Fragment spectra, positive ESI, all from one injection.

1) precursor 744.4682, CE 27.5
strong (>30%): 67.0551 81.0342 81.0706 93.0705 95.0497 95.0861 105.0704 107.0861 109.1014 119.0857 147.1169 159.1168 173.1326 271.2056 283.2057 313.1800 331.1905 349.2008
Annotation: Likely formula C42H62O10 ([M+NH4]+, ion C42H66NO10+). Confidence 0.79.

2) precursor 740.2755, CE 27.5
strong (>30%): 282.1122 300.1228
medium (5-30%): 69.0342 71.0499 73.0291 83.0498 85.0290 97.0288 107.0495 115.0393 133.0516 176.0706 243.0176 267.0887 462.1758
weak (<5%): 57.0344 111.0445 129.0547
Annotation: Tentative composition C34H46NO17+. Confidence 0.58.

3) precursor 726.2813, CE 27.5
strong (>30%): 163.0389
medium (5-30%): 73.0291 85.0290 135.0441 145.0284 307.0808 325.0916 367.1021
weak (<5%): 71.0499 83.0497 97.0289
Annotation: Small ions: 85.0290 C4H5O2+. Ranked ion formulas (unconfirmed): C30H48NO19+ (84% of fragment height). If right, neutral C30H44O19, [M+NH4]+. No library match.

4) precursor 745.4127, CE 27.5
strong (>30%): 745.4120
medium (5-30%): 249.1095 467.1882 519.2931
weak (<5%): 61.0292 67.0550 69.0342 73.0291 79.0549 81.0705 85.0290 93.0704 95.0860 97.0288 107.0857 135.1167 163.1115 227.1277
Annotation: Likely formula C39H62O12 ([M+Na]+, ion C39H62NaO12+). Confidence 0.78.

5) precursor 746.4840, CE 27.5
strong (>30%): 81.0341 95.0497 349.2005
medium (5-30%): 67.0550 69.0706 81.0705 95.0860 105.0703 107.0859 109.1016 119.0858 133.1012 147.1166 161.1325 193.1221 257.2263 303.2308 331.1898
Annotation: Likely formula C42H64O10 ([M+NH4]+, ion C42H68NO10+). Confidence 0.84.

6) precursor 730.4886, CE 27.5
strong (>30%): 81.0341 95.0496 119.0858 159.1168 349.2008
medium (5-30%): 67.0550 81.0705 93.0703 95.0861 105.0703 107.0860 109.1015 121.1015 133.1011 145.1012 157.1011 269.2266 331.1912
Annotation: Likely formula C42H64O9 ([M+NH4]+, ion C42H68NO9+). Confidence 0.85.

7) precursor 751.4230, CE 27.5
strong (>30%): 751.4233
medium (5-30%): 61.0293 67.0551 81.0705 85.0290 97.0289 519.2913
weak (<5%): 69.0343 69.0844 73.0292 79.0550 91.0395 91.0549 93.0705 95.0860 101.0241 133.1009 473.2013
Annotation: Likely formula C38H64O13 ([M+Na]+, ion C38H64NaO13+). Confidence 0.78.

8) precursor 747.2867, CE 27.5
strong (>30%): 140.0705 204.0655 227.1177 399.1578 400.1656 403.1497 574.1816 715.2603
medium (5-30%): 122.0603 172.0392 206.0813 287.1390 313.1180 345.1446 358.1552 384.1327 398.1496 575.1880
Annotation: Neutral losses: CH4O to 715.2603. Small ions: 140.0705 C7H10NO2+, 122.0603 C7H8NO+. No confident formula. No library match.

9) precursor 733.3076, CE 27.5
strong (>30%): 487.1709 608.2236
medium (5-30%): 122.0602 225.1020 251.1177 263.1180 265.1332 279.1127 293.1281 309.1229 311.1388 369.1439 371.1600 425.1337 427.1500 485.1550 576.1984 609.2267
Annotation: Small ions: 122.0602 C7H8NO+. Ranked ion formulas (unconfirmed): C39H49N4O6S2+ (100% of fragment height). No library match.

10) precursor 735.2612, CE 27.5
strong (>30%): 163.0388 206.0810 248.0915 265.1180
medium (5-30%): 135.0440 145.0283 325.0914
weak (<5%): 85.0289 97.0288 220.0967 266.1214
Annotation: Ranked ion formulas (unconfirmed): C34H43N2O16+ (88% of fragment height); C35H47N2O11S2+ (95% of fragment height). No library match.

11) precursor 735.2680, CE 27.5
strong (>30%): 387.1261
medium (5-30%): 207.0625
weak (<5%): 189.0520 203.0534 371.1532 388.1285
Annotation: Tentative composition C30H48NaO19+. Confidence 0.53.

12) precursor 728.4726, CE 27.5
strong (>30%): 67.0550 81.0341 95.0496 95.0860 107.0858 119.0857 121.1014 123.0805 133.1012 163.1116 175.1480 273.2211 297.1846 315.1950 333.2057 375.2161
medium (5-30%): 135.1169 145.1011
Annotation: Likely formula C42H62O9 ([M+NH4]+, ion C42H66NO9+). Confidence 0.79.

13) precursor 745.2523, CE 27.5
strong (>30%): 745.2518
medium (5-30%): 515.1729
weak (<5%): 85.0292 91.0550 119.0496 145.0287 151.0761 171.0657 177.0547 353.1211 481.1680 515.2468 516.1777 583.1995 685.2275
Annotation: Neutral losses: C6H10O5 to 583.1995. Tentative composition C31H46NaO19+. Confidence 0.51.

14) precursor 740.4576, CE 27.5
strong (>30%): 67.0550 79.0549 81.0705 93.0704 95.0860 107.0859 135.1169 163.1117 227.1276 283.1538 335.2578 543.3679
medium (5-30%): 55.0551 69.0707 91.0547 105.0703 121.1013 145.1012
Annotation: Tentative composition C39H66NO12+. Confidence 0.64.

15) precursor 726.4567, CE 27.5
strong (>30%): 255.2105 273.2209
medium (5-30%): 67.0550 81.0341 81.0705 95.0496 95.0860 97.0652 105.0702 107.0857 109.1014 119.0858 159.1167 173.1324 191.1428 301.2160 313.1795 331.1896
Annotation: Small ions: 173.1324 C13H17+, 109.1014 C8H13+, 95.0860 C7H11+, 95.0496 C6H7O+, 81.0341 C5H5O+. Ranked ion formulas (unconfirmed): C42H64NO9+ (90% of fragment height); C35H69NO12P+ (96% of fragment height). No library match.

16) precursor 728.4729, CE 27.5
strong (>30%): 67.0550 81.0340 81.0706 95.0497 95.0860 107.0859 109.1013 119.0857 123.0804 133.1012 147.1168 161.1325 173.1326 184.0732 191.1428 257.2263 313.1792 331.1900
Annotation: Small ions: 173.1326 C13H17+, 107.0859 C8H11+, 95.0860 C7H11+, 95.0497 C6H7O+, 81.0340 C5H5O+. No confident formula. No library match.

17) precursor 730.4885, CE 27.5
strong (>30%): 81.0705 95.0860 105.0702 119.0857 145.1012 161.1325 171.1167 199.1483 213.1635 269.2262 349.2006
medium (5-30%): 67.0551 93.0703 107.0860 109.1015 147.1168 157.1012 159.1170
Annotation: Likely formula C42H64O9 ([M+NH4]+, ion C42H68NO9+). Confidence 0.83.

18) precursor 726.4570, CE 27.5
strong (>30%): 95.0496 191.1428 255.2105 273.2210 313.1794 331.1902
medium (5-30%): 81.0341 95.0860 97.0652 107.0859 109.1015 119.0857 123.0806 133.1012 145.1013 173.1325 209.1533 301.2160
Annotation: Small ions: 109.1015 C8H13+, 97.0652 C6H9O+, 95.0860 C7H11+, 95.0496 C6H7O+, 81.0341 C5H5O+. Ranked ion formulas (unconfirmed): C42H64NO9+ (100% of fragment height). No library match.

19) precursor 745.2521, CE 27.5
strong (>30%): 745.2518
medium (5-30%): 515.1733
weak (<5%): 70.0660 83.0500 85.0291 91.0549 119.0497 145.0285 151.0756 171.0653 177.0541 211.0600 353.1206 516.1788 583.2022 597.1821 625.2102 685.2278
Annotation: Tentative composition C31H46NaO19+. Confidence 0.51.

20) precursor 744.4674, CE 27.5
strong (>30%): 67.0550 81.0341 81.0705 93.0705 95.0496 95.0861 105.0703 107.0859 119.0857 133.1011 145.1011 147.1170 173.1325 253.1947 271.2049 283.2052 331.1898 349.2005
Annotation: Likely formula C42H62O10 ([M+NH4]+, ion C42H66NO10+). Confidence 0.79.

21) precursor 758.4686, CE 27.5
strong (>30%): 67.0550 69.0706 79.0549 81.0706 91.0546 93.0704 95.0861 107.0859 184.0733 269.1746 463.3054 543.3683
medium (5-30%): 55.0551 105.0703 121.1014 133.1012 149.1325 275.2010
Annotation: Small ions: 149.1325 C11H17+, 107.0859 C8H11+, 95.0861 C7H11+, 93.0704 C7H9+, 91.0546 C7H7+. Often a marker: 91.0546 (benzyl or tropylium); isomers are possible. No confident formula. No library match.

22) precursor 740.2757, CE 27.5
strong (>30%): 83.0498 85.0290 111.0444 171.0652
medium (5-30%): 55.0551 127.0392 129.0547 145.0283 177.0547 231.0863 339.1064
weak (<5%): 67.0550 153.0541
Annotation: Likely formula C34H42O17 ([M+NH4]+, ion C34H46NO17+). Confidence 0.81.

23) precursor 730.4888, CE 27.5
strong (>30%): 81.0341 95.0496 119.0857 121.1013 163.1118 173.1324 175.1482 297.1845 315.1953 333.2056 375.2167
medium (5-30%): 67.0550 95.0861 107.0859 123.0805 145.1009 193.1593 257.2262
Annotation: Tentative composition C42H68NO9+. Confidence 0.83.
Chance of each structure for C42H64O9 [M+NH4]+: 0.17 CC=C(C)C(=O)OC1C(OC(=O)C(C)=CC)C2(CO)C(CC1(C)C)C1=CCC3C4(C)CCC(O)C(C)(C)C4CCC3(C)C1(C)C(O)C2OC(C)=O; 0.07 C=CCCC(=O)OCC1(C)C(O)CCC2(C)C1CCC1(C)C2CC=C2C3CC(C)(C)C(OC(C)=O)C(O)C3(COC(=O)CCC=C)C(O)CC21C; 0.76 not listed

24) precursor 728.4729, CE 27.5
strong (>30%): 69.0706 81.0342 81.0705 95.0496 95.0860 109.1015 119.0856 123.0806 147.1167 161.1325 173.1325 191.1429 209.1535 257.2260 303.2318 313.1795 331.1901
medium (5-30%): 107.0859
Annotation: Likely formula C42H62O9 ([M+NH4]+, ion C42H66NO9+). Class: Prenol lipids. Confidence 0.88.

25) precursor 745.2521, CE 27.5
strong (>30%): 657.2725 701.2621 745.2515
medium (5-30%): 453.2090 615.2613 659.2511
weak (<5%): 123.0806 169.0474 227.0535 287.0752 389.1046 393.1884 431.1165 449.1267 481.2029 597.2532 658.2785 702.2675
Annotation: Neutral losses: CO2 to 701.2621, C3H2O3 to 659.2511. Tentative composition C31H46NaO19+. Confidence 0.82.

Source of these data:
Source given for the study: Leonurus japonicus
Acquired on: Q Exactive
Dataset: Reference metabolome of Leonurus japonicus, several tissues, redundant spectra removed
